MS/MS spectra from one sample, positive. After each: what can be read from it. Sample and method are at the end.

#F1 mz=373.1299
153.0155 2
165.0497 1
173.2167 1
204.9608 2
233.0515 2
259.8883 2
270.0566 2
287.9232 1
298.0522 3
299.0524 2 C16H11O6+ loss of C4H10O
300.0619 2
303.3575 2
315.0893 4
327.0460 5
328.0471 1
329.1217 2
342.0738 1
343.0811 30 C18H15O7+ loss of C2H6
344.0785 5
345.0865 3
349.6551 1
354.1752 1
357.0975 2 C19H17O7+ loss of CH4
358.1029 7
359.0987 2
362.4136 1
362.6690 3
373.1280 100 C20H21O7+ precursor
Assignment: Ion C20H21O7+, likely [M+H]+ of C20H20O7; structure open. (p = 0.80). Observed at 269 s.

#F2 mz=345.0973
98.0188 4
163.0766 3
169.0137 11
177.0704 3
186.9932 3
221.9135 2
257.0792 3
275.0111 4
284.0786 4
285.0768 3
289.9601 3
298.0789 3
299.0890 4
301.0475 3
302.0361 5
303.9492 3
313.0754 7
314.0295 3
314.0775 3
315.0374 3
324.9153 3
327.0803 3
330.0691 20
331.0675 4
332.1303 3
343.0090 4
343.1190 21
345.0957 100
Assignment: Ion C18H17O7+, likely [M+H]+ of C18H16O7; structure open. Observed at 296 s.

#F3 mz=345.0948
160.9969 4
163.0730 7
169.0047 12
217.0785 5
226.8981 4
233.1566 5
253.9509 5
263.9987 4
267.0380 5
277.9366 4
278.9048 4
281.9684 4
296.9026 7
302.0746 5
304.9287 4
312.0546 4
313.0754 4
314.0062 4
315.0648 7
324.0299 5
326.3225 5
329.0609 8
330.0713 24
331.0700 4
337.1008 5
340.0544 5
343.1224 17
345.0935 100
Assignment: The ion is C18H17O7+. This scan alone may not settle the call. Observed at 296 s.

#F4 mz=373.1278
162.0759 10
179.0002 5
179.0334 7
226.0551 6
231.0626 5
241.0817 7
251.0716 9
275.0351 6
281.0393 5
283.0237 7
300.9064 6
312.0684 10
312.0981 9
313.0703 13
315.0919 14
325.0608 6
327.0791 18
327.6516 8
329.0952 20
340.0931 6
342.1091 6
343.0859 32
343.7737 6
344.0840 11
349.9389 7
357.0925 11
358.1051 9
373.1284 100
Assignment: Ion C20H21O7+, likely [M+H]+ of C20H20O7; structure open. Observed at 295 s.

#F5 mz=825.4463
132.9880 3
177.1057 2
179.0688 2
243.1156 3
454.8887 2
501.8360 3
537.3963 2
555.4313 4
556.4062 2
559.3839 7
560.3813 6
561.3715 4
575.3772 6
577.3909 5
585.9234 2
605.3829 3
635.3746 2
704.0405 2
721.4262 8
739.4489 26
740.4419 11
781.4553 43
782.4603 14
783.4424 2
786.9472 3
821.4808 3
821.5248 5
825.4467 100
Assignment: Losses from the precursor: CO2 to 781.4553, C3H2O3 to 739.4489. Observed at 289 s.

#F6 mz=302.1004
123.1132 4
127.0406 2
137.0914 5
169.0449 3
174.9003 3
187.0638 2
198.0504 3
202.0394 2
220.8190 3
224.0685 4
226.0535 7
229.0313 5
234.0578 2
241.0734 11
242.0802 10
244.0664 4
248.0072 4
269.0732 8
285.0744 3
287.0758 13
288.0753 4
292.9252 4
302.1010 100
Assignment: The ion is C16H16NO5+. This scan alone may not settle the call. Observed at 264 s.

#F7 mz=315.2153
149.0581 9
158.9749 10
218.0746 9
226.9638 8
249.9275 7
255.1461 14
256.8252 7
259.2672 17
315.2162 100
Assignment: The ion is C15H32NaO5+. Another ion of the same compound would help confirm this. Observed at 275 s.

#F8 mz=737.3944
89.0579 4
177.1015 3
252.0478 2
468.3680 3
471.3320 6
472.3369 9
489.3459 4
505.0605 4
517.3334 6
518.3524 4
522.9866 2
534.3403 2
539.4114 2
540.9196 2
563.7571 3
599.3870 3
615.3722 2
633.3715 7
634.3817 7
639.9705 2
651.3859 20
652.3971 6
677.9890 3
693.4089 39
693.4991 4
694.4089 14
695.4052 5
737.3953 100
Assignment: Tentative composition C43H53N4O7+. This scan alone may not settle the call. Observed at 284 s.

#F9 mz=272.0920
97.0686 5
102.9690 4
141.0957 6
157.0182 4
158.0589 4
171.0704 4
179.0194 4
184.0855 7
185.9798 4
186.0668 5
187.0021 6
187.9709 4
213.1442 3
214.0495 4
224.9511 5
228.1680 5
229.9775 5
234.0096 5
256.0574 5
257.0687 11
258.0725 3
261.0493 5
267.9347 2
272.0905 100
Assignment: Tentative composition C15H14NO4+. This scan alone may not settle the call. Observed at 301 s.

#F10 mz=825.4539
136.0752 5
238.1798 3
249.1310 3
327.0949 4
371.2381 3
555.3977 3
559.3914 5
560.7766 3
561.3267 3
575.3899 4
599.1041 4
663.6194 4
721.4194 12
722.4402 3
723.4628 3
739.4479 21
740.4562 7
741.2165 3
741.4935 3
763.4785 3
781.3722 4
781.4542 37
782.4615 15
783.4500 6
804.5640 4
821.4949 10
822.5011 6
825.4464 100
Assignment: Losses from the precursor: C3H2O3 to 739.4479. Observed at 289 s.

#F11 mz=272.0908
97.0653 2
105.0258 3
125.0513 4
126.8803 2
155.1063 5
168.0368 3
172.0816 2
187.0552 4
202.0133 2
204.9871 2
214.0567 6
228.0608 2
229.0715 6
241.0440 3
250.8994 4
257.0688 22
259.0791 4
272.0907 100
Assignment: Tentative composition C15H14NO4+. This scan alone may not settle the call. Observed at 299 s.

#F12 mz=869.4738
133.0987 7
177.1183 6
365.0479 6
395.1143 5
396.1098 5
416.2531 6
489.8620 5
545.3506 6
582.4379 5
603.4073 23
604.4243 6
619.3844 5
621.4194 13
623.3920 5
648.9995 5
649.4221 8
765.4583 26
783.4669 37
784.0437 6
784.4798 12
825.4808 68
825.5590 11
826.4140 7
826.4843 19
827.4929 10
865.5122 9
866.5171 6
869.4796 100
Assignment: Losses from the precursor: CO2 to 825.4808, C3H2O3 to 783.4669. Observed at 291 s.

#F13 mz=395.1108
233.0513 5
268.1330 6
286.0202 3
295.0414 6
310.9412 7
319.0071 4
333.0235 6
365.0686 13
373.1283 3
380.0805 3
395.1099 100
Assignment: Tentative composition C20H20NaO7+. This scan alone may not settle the call. Observed at 292 s.

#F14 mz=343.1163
133.0625 2
139.1090 5
153.0216 3
172.0946 3
181.0101 20
195.0279 3 C9H7O5+ loss of C10H12O
209.9264 4
213.0559 5 C13H9O3+ loss of C6H10O3
241.0543 3
267.0842 4 C13H15O6+ loss of C6H4
268.0374 4
269.0380 4
270.0517 3
284.0586 6
285.0723 3
286.2275 5
298.0454 2
299.0929 5 C17H15O5+ loss of C2H4O
312.0617 5
313.0702 70 C17H13O6+ loss of C2H6
314.0697 10
327.0674 6
328.0307 3
328.1021 6
330.0692 4
330.0920 4
330.9662 3
343.1179 100 C19H19O6+ precursor
Assignment: [M+H]+ of C19H18O6; a weak lead is 6-Demethoxytangeretin, COc1ccc(-c2cc(=O)c3c(OC)cc(OC)c(OC)c3o2)cc1 or something close to it. Likely class: Flavonoids. (p = 0.56). Observed at 293 s.
Possible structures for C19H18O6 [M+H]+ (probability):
6-Demethoxytangeretin, COc1ccc(-c2cc(=O)c3c(OC)cc(OC)c(OC)c3o2)cc1 (45%)
Scutellarein tetramethyl ether, COc1ccc(-c2cc(=O)c3c(OC)c(OC)c(OC)cc3o2)cc1 (4%)
other (51%)

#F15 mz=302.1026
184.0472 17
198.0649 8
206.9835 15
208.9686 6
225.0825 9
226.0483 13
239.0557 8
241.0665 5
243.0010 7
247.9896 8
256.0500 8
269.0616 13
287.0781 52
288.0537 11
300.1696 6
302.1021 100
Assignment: The ion is C16H16NO5+. This scan alone may not settle the call. Observed at 265 s.

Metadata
Organism: Citrus sinensis
Acquired on: maXis 4G
Material: leaf
Extract: ethanol (100%)
Project: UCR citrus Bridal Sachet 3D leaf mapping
Tags: citrus, orange, HLB, greening, leaf
MassIVE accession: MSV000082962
